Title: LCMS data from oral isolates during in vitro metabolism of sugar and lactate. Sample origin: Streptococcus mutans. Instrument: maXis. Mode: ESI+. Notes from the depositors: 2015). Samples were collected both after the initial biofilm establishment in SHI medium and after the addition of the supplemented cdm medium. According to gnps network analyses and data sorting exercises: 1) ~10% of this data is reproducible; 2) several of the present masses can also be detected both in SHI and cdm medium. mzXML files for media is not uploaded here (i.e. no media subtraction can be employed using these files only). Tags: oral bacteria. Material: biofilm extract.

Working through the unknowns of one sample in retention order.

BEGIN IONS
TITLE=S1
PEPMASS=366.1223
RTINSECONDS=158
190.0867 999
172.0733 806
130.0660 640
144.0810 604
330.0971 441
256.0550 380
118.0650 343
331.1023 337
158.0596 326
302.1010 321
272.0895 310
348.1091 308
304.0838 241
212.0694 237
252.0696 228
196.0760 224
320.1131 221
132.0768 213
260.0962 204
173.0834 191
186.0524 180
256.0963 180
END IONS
C17H20NO8+; most likely C17H19NO8 as [M+H]+. No structure assigned. (p = 0.70).
Peak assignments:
  118.0650 C8H8N+
  130.0660 C9H8N+
  144.0810 C10H10N+
  158.0596 C10H8NO+
  190.0867 C11H12NO2+
  196.0760 C13H10NO+
  212.0694 C13H10NO2+
  252.0696 C8H14NO8+
  256.0963 C15H14NO3+
  272.0895 C15H14NO4+
  302.1010 C16H16NO5+
  304.0838 C15H14NO6+
  320.1131 C16H18NO6+
  330.0971 C17H16NO6+
  348.1091 C17H18NO7+

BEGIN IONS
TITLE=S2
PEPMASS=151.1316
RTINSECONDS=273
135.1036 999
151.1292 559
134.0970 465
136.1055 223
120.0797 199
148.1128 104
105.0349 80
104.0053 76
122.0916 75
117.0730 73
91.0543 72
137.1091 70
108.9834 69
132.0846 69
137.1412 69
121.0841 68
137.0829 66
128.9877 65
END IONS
Tentative composition C10H16N+. The selected precursor is its M+1 isotope peak. (p = 0.80)

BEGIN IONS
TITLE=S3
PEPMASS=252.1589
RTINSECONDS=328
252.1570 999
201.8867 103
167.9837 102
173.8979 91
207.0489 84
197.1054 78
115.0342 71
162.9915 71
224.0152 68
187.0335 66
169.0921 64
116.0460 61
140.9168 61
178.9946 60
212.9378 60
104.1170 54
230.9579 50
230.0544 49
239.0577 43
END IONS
The ion is C12H23NNaO3+. Another ion of the same compound would help confirm this.

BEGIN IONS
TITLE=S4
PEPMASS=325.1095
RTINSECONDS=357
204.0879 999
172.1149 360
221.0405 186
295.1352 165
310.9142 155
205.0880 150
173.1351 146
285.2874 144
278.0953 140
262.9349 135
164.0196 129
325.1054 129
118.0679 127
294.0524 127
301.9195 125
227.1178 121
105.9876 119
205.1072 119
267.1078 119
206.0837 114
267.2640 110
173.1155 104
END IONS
C12H25N2O2S3+; most likely C12H24N2O2S3 as [M+H]+. No structure assigned. A better scan would help confirm this. (p = 0.83).
Peak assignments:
  118.0679 C5H12NS+
  164.0196 C5H10NOS2+
  172.1149 C9H18NS+
  173.1351 C10H21S+
  204.0879 C9H18NS2+
  205.1072 C10H21S2+
  221.0405 C7H13N2O2S2+
  325.1054 C12H25N2O2S3+ (precursor)
Ranked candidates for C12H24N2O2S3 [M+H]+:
  CCCCN(CCCC)C(=S)SSCC(N)C(=O)O (in silico) 0.17
  other 0.83

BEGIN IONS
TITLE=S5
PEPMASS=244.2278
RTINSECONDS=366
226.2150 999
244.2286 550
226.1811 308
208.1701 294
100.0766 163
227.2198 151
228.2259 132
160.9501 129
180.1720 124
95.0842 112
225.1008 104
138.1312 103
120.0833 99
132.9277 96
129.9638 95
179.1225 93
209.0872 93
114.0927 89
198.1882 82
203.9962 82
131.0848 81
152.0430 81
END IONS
C14H30NO2+; most likely C14H29NO2 as [M+H]+. No structure assigned.

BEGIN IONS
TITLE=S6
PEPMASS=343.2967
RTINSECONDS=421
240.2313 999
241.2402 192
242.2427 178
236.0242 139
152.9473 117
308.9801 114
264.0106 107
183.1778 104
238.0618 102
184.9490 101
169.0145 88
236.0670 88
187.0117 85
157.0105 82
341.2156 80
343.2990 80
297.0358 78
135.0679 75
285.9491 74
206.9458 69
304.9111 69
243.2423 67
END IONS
Tentative composition C19H39N2O3+. (p = 0.90).
Peak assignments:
  240.2313 C15H30NO+
  243.2423 C14H31N2O+

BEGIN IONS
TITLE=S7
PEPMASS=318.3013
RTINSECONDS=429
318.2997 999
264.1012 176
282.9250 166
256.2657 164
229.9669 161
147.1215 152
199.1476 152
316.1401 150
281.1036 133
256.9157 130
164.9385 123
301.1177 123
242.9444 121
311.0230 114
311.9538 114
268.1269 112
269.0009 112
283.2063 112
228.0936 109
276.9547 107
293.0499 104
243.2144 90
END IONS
Tentative composition C18H40NO3+. A better scan would help confirm this. Some main peaks are unassigned, so the spectrum may be mixed.

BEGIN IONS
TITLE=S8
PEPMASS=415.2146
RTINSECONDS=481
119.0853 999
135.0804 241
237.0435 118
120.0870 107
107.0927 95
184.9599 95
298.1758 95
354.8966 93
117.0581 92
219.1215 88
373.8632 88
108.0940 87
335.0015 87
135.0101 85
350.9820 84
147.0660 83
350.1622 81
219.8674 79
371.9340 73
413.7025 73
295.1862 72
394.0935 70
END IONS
Tentative composition C24H31O6+. (p = 0.77).
Peak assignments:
  119.0853 C9H11+
  135.0804 C9H11O+
  147.0660 C6H11O4+
  219.1215 C10H19O5+
  295.1862 C17H27O4+

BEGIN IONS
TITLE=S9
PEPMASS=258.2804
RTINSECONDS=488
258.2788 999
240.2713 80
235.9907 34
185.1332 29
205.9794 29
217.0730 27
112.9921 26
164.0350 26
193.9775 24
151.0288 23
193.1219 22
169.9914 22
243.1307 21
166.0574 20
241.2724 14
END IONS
Tentative composition C16H36NO+. A better scan would help confirm this.

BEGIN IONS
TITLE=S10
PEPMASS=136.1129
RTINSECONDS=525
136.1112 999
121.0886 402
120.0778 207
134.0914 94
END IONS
The ion is C9H14N+. A better scan would help confirm this. (p = 0.98)

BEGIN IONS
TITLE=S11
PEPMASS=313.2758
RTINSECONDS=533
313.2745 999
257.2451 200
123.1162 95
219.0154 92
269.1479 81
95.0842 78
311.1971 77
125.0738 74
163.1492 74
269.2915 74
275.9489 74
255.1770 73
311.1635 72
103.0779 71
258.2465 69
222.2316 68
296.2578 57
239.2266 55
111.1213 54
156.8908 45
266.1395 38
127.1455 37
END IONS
Tentative composition C19H37O3+.

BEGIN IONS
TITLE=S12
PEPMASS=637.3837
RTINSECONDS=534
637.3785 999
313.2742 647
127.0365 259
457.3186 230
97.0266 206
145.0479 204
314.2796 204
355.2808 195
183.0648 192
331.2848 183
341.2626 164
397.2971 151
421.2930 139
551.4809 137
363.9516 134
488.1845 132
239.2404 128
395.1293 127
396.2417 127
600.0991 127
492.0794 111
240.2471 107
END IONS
Tentative composition C31H57O13+.

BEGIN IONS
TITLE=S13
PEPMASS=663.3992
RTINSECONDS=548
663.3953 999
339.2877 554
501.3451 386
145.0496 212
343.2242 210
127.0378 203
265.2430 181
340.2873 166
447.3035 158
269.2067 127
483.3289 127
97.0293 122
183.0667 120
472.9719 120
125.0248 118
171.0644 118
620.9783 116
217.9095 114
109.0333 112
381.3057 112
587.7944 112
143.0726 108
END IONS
Losses from the precursor: C6H10O5 to 501.3451, C6H12O6 to 483.3289, C12H20O10 to 339.2877. No formula scored well. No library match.

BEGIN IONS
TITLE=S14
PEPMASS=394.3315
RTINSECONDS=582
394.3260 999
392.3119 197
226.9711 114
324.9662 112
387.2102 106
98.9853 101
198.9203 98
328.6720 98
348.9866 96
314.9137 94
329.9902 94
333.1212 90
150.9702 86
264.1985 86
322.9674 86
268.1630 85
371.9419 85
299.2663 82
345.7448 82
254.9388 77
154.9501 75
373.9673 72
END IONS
Tentative composition C22H45NNaO3+. Another ion of the same compound would help confirm this.

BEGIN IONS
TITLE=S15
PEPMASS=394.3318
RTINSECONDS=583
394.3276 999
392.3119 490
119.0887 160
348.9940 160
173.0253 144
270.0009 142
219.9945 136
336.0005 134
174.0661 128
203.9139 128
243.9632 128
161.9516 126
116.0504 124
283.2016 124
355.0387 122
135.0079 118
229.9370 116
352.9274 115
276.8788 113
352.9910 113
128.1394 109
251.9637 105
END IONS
Tentative composition C22H45NNaO3+. Another ion of the same compound would help confirm this. Some main peaks are unassigned, so the spectrum may be mixed.

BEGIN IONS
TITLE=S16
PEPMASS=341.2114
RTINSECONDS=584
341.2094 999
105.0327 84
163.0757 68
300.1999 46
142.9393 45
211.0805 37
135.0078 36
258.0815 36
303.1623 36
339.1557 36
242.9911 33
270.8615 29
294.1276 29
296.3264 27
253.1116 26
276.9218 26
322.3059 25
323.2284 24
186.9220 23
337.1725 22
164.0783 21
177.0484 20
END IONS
Tentative composition C22H29O3+. A better scan would help confirm this.

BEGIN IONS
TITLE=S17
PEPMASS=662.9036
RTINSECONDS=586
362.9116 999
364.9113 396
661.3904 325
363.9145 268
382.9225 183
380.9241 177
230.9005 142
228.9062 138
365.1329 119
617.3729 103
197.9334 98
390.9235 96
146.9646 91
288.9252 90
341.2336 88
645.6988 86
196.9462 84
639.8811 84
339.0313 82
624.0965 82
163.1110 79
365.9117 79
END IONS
Reads as inorganic or metal-containing ion. A better scan would help confirm this. (p = 0.68)

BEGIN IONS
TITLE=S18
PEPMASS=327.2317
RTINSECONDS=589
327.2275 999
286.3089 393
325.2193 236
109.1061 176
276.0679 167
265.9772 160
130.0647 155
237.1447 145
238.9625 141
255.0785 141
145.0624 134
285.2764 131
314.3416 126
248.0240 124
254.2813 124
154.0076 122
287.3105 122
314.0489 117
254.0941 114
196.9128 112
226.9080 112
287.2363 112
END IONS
Tentative composition C20H32NaO2+. Another ion of the same compound would help confirm this. Some main peaks are unassigned, so the spectrum may be mixed.

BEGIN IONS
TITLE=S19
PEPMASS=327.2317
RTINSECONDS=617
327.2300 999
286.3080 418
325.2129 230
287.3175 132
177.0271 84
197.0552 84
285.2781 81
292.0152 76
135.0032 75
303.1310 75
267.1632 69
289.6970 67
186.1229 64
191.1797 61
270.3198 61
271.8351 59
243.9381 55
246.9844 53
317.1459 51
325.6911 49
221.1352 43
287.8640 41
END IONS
Tentative composition C20H32NaO2+. Another ion of the same compound would help confirm this.

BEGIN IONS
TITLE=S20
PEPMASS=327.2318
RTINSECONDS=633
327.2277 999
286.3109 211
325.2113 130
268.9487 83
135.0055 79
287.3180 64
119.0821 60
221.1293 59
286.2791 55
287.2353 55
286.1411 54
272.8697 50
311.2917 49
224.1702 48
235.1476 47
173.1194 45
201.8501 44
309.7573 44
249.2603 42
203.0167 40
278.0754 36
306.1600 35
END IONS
The ion is C20H32NaO2+. Another ion of the same compound would help confirm this.

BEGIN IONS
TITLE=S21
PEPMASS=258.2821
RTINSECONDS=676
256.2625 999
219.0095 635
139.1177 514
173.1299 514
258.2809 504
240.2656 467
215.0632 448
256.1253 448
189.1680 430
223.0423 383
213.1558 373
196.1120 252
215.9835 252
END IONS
Tentative composition C16H36NO+. A better scan would help confirm this. Some main peaks are unassigned, so the spectrum may be mixed.

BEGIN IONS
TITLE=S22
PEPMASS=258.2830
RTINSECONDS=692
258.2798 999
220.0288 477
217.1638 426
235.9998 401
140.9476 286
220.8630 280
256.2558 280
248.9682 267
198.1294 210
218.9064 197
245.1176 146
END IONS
Tentative composition C16H36NO+. A better scan would help confirm this. Some main peaks are unassigned, so the spectrum may be mixed.
